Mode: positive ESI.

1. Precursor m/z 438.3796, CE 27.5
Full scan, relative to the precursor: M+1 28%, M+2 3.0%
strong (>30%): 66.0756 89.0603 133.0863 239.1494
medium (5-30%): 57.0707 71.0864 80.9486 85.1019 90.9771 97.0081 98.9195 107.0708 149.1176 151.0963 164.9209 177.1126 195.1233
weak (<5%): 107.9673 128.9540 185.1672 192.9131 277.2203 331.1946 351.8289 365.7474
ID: Ion C23H52NO6+, likely [M+NH4]+ of C23H48O6; structure open. Class: Organooxygen compounds. RT = 181 s.
Peaks: 57.0707 C4H9+; 71.0864 C5H11+; 85.1019 C6H13+; 107.0708 C4H11O3+; 149.1176 C7H17O3+; 151.0963 C6H15O4+; 195.1233 C8H19O5+; 239.1494 C10H23O6+
Ranked candidates for C23H48O6 [M+NH4]+: 2-[2-[2-[2-(2-tridecoxyethoxy)ethoxy]ethoxy]ethoxy]ethanol, CCCCCCCCCCCCCOCCOCCOCCOCCOCCO, p=15%; CCCCCCCCCCCC(C)OCCOCCOCCOCCOCCO (in silico), p=8%; none of these, p=77%

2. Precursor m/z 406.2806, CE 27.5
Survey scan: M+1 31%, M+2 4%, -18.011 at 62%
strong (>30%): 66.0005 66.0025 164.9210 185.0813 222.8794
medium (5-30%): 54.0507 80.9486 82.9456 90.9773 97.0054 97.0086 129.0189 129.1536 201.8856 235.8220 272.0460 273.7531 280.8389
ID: Best ion formula, uncertain: C20H40NO7+. The call may need more than this one scan. Some main peaks are unassigned, so the spectrum may be mixed. RT = 182 s

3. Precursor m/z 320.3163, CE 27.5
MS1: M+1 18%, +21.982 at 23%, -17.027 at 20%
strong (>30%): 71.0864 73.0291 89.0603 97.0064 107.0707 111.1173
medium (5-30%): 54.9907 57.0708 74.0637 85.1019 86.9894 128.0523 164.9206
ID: The ion is C18H42NO3+. RT = 186 s.
Peaks: 57.0708 C4H9+; 71.0864 C5H11+; 73.0291 C3H5O2+; 85.1019 C6H13+; 107.0707 C4H11O3+; 111.1173 C8H15+

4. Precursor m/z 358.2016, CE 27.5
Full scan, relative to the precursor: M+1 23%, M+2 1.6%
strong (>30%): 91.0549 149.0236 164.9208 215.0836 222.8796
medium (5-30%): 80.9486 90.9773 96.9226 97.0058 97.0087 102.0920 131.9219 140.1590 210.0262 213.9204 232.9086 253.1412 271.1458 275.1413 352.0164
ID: Best ion formula, uncertain: C21H28NO4+. The call may need more than this one scan. Some main peaks are unassigned, so the spectrum may be mixed. RT = 183 s

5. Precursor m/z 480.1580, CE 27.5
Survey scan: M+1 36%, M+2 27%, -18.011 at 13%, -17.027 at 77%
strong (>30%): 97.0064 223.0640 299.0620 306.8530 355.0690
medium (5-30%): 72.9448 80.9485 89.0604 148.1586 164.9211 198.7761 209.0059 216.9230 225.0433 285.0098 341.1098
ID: Reads as siloxane background ion. RT = 185 s

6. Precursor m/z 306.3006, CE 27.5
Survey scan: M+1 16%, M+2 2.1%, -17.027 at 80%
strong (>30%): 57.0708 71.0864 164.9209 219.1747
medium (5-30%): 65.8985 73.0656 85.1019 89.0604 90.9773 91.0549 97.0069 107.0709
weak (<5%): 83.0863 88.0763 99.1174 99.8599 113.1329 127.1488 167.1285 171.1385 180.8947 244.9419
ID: Ion C17H40NO3+, likely [M+NH4]+ of C17H36O3; structure open. Some main peaks are unassigned, so the spectrum may be mixed. RT = 182 s

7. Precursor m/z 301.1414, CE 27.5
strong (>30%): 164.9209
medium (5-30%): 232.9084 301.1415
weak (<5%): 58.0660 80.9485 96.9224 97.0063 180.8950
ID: The ion is C16H22NaO4+. Another ion of the same compound would help confirm this. Some main peaks are unassigned, so the spectrum may be mixed. The spectrum may be mixed. RT = 184 s

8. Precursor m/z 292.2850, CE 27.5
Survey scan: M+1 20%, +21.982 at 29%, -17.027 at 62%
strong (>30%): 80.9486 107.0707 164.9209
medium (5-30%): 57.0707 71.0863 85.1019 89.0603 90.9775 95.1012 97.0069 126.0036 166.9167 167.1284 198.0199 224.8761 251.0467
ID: The ion is C16H38NO3+. A better scan would help confirm this. RT = 185 s

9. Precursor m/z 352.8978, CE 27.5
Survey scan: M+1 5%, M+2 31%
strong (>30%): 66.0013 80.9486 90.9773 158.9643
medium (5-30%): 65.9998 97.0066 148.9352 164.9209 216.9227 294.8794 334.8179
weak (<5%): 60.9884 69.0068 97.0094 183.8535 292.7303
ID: Reads as inorganic or metal-containing ion. RT = 179 s

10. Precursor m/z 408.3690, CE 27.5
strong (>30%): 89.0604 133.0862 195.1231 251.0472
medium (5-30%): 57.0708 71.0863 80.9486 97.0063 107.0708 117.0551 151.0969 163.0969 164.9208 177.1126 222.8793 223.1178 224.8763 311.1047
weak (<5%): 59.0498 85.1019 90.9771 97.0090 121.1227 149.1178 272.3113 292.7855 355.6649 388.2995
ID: Best ion formula, uncertain: C22H50NO5+. The spectrum may be mixed. RT = 183 s.
Peaks: 57.0708 C4H9+; 71.0863 C5H11+; 85.1019 C6H13+; 107.0708 C4H11O3+; 117.0551 C5H9O3+; 149.1178 C7H17O3+; 151.0969 C6H15O4+; 163.0969 C7H15O4+; 195.1231 C8H19O5+
Ranked candidates for C22H46O5 [M+NH4]+: 2-[2-[2-(2-tetradecoxyethoxy)ethoxy]ethoxy]ethanol, CCCCCCCCCCCCCCOCCOCCOCCOCCO, p=39%; CCCCCCCCCCCCC(C)OCCOCCOCCOCCO (in silico), p=3%; none of these, p=58%

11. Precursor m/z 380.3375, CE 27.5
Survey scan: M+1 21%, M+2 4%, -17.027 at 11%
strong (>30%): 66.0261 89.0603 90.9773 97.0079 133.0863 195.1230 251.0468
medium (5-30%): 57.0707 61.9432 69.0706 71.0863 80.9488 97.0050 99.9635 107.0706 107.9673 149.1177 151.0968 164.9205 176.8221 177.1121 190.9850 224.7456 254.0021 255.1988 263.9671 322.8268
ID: Tentatively 3,6,9,12-Tetraoxatetracosan-1-ol, CCCCCCCCCCCCOCCOCCOCCOCCO or a related isomer (C20H42O5, [M+NH4]+). Class: Organooxygen compounds. RT = 183 s.
Peaks: 57.0707 C4H9+; 69.0706 C5H9+; 71.0863 C5H11+; 107.0706 C4H11O3+; 149.1177 C7H17O3+; 151.0968 C6H15O4+; 195.1230 C8H19O5+
Ranked candidates for C20H42O5 [M+NH4]+: 3,6,9,12-Tetraoxatetracosan-1-ol, CCCCCCCCCCCCOCCOCCOCCOCCO, p=57%; 2-[2-[2-(2-dodecan-2-yloxyethoxy)ethoxy]ethoxy]ethanol, CCCCCCCCCCC(C)OCCOCCOCCOCCO, p=15%; none of these, p=28%

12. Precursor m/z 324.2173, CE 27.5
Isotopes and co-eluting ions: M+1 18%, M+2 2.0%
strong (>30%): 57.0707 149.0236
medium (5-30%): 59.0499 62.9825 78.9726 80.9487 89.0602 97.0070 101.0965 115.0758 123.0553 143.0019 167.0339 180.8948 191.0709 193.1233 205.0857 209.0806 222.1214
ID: Ion C18H30NO4+, likely [M+NH4]+ of C18H26O4; structure open. Class: Benzene and substituted derivatives. RT = 186 s.
Peaks: 57.0707 C4H9+; 59.0499 C3H7O+; 101.0965 C6H13O+; 115.0758 C6H11O2+; 149.0236 C8H5O3+; 167.0339 C8H7O4+; 193.1233 C12H17O2+; 209.0806 C11H13O4+

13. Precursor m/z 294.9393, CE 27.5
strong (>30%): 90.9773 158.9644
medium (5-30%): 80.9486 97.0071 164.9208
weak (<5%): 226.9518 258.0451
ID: Reads as inorganic or metal-containing ion. The spectrum may be mixed. RT = 179 s

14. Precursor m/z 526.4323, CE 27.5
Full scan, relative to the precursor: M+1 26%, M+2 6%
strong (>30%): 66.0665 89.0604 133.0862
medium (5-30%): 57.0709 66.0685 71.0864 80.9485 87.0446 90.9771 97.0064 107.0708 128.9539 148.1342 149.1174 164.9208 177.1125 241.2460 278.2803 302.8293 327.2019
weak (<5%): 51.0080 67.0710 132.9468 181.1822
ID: Ion C27H60NO8+, likely [M+NH4]+ of C27H56O8; structure open. Class: Organooxygen compounds. RT = 179 s.
Peaks: 51.0080 H3O3+; 57.0709 C4H9+; 71.0864 C5H11+; 87.0446 C4H7O2+; 107.0708 C4H11O3+; 149.1174 C7H17O3+; 327.2019 C14H31O8+
Ranked candidates for C27H56O8 [M+NH4]+: CCCCCCCCCCCCCOCCOCCOCCOCCOCCOCCOCCO, p=27%; CC(C)CCCCCCCCCCOCCOCCOCCOCCOCCOCCOCCO, p=7%; CCCCCCCCCCCC(C)OCCOCCOCCOCCOCCOCCOCCO (in silico), p=4%; none of these, p=62%

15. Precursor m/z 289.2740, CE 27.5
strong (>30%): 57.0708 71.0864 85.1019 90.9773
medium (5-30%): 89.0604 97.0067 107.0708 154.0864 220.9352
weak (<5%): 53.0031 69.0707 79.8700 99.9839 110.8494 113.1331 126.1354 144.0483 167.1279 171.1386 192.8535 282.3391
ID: Ion C17H37O3+, likely [M+H]+ of C17H36O3; structure open. Class: Organooxygen compounds. The spectrum may be mixed. RT = 180 s.
Peaks: 57.0708 C4H9+; 71.0864 C5H11+; 85.1019 C6H13+; 107.0708 C4H11O3+
Ranked candidates for C17H36O3 [M+H]+: 2-(2-tridecoxyethoxy)ethanol, CCCCCCCCCCCCCOCCOCCO, p=30%; 2-[2-(11-methyldodecoxy)ethoxy]ethanol, CC(C)CCCCCCCCCCOCCOCCO, p=4%; none of these, p=66%

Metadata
Sample origin: Homo sapiens
Mass spectrometer: Thermo Q Exactive Orbitrap
Run details: extract: hexane phase; treatment: adipogenic differentiation cocktail; strain: TERT-hWA; method: hexane phase; reversed phase C18; positive mode; material: Adipocyte spheroids; time: day 6
Study: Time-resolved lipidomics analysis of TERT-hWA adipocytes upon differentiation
